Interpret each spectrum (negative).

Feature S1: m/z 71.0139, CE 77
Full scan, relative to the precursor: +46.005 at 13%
71.014 100 precursor
61.421 2
59.534 2
44.998 5 CHO2- (loss of C2H2)
43.019 9 C2H3O- (loss of CO)
41.003 28 C2HO- (loss of CH2O)
Assignment: Composition C3H3O2-; not identified further. May be an in-source fragment. Confidence 0.99. Retention 266 s.

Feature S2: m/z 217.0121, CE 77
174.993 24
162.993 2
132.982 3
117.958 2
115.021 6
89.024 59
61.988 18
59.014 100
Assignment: Candidate ion formulas, none certain: C4H10O8P- 0.52. Under C4H10O8P-: fragments: 89.024 C3H5O3-, 59.014 C2H3O2-. The spectrum may be mixed. Retention 268 s.

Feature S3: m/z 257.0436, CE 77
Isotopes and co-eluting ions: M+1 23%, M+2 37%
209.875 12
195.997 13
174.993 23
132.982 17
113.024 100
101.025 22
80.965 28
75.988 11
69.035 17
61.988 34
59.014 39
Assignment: Fragments with one fitting formula: 113.024 C5H5O3-, 101.025 C4H5O3-, 69.035 C4H5O-, 59.014 C2H3O2-. Possible markers: 113.024 (hexuronic acid or hexose fragment). Retention 276 s.

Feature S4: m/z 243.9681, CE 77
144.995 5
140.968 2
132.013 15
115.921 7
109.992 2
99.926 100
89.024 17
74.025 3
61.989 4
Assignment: Reads as inorganic or metal-containing ion. Confidence 0.80. Retention 266 s.

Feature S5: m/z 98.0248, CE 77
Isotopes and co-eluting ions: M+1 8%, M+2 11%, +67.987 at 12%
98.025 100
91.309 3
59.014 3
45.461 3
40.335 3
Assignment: Composition C4H4NO2-; not identified further. This scan alone may not settle the call. Retention 275 s.

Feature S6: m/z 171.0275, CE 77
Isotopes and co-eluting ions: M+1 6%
136.863 2
134.866 2
129.005 4
128.901 2
89.024 100 C3H5O3- (loss of C2H3NaO2)
61.988 3
59.014 3
43.019 3
Assignment: C5H8NaO5-; most likely C4H8O3 as [M-H+HCOONa]-. No structure assigned. Another ion of the same compound would help confirm this. Confidence 0.89. Retention 270 s.

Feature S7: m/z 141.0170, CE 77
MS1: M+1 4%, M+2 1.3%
59.014 100 C2H3O2- (loss of C2H3NaO2)
Assignment: C4H6NaO4-; most likely C4H8O4 as [M+Na-2H]-. No structure assigned. Another ion of the same compound would help confirm this. Confidence 0.92. Retention 278 s.

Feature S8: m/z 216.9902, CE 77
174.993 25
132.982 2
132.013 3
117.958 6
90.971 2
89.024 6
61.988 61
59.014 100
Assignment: Fragments with one fitting formula: 89.024 C3H5O3-, 59.014 C2H3O2-. The spectrum may be mixed. Retention 273 s.

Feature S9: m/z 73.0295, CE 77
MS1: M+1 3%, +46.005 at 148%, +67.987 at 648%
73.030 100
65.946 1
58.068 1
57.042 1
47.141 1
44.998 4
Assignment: Composition C3H5O2-; not identified further. Retention 284 s.

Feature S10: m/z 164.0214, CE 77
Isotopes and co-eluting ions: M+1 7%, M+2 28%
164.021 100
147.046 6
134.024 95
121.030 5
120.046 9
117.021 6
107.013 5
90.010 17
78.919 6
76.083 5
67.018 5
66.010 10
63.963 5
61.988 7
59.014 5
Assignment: Composition C5H2N5O2-; not identified further. Retention 283 s.

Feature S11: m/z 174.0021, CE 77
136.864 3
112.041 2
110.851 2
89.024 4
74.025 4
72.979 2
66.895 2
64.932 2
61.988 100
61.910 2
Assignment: Reads as inorganic or metal-containing ion. Confidence 0.80. Retention 268 s.

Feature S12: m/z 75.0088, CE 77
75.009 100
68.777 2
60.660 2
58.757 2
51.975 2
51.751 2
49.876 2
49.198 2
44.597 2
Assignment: Composition C2H3O3-; not identified further. This scan alone may not settle the call. Retention 280 s.

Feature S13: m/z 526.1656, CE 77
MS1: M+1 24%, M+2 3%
286.157 3
255.114 6 C15H15N2O2-
245.129 7 C14H17N2O2-
236.039 21 C11H10NO3S-
232.110 8 C12H14N3O2-
229.135 2
208.044 3
192.049 64 C10H10NOS-
174.056 5 C10H8NO2-
168.114 4 C8H14N3O-
158.061 31 C10H8NO-
127.088 27 C6H11N2O-
117.997 7 C3H4NO2S-
117.035 6 C8H5O-
114.067 6 C4H8N3O-
74.007 100 C2H4NS-
71.991 9 C2H2NS-
61.988 4
Assignment: C26H28N3O7S-; most likely C26H29N3O7S as [M-H]-. No structure assigned. Confidence 0.76. Retention 280 s.

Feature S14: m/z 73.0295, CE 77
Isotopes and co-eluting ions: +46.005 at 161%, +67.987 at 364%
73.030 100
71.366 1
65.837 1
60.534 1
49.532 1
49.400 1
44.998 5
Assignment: Composition C3H5O2-; not identified further. This scan alone may not settle the call. Retention 269 s.

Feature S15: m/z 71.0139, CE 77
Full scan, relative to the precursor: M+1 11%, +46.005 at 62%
71.014 100 precursor
60.553 3
53.538 3
45.059 3
43.019 5 C2H3O- (loss of CO)
41.003 17 C2HO- (loss of CH2O)
Assignment: Composition C3H3O2-; not identified further. May be an in-source fragment. Confidence 0.97. Retention 276 s.

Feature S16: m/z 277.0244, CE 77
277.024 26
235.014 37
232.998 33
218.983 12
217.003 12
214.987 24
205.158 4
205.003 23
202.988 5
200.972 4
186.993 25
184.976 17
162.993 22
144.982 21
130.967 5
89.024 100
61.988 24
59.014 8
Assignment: Neutral losses: C2H2O to 235.014, C2H4O2 to 217.003, C5H8O4 to 144.982. Fragments with one fitting formula: 89.024 C3H5O3-, 59.014 C2H3O2-. Possible markers: 89.024 (lactate). Retention 268 s.

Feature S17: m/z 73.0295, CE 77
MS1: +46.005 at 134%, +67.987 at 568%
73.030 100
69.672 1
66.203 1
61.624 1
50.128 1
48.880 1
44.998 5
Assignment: Composition C3H5O2-; not identified further. This scan alone may not settle the call. Retention 274 s.

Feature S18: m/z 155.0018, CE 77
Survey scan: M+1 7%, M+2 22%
111.020 78
99.983 5
98.991 5
74.025 5
59.014 100 C2H3O2- (loss of CH4O3S)
41.999 13
Assignment: Tentative composition C3H7O5S-. This scan alone may not settle the call. Confidence 0.72. Retention 269 s.

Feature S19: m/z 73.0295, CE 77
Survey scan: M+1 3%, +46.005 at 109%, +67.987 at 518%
73.030 100 precursor
71.009 1
57.179 1
44.998 3 CHO2- (loss of C2H4)
41.930 1
Assignment: Composition C3H5O2-; not identified further. Confidence 1.00. Retention 279 s.
Ranked candidates for C3H6O2 [M-H]-: propionate, CCC(=O)O, p=0.28 | not listed, p=0.72

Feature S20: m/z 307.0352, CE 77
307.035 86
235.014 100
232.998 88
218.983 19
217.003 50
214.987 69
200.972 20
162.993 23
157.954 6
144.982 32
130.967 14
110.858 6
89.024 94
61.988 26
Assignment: Neutral losses: C6H10O5 to 144.982. Candidate ion formulas, none certain: C7H17O9P2- 0.84. Under C7H17O9P2-: main product ions: 235.014 C4H13O7P2-, 232.998 C4H11O7P2-, 218.983 C3H9O7P2-, 217.003 C4H11O6P2-, 214.987 C4H9O6P2-, 200.972 C3H7O6P2-, 162.993 CH9O5P2-, 144.982 CH7O4P2-, 89.024 C3H5O3-. Retention 267 s.

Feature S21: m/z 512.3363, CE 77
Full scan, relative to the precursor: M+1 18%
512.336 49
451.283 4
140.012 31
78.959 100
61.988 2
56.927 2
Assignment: Candidate ion formulas, none certain: C24H51NO8P- 0.90. Under C24H51NO8P-: peaks explained: 451.283 C22H44O7P-, 140.012 C2H7NO4P-, 78.959 O3P-. Retention 268 s.

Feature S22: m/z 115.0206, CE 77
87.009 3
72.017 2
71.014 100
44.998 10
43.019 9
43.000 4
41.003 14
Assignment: Fragments with one fitting formula: 43.019 C2H3O-, 41.003 C2HO-. The spectrum may be mixed. Retention 271 s.

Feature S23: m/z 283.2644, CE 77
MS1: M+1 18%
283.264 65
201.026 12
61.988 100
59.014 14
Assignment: Tentative composition C18H35O2-. Much of the strong signal is not assigned to this ion. Retention 276 s.

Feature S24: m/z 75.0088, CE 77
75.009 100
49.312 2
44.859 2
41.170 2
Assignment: Composition C2H3O3-; not identified further. This scan alone may not settle the call. Retention 272 s.

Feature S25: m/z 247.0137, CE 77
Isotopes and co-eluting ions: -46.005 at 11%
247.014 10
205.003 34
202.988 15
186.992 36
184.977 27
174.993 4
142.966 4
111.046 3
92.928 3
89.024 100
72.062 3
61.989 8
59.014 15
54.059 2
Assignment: Neutral losses: C2H2O to 205.003, C2H4O2 to 186.992. Fragments with one fitting formula: 89.024 C3H5O3-, 59.014 C2H3O2-. Possible markers: 89.024 (lactate). Retention 271 s.

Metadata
Organism: Mus musculus
Mass spectrometer: Thermo orbitrap exploris 240
Study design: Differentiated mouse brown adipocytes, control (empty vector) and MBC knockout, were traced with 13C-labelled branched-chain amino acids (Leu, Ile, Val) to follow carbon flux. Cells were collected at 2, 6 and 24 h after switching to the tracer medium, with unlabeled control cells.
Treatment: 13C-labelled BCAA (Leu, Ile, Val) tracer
Time: 6 h
Genotype: MBC knockout
Material: differentiated brown adipocytes
Run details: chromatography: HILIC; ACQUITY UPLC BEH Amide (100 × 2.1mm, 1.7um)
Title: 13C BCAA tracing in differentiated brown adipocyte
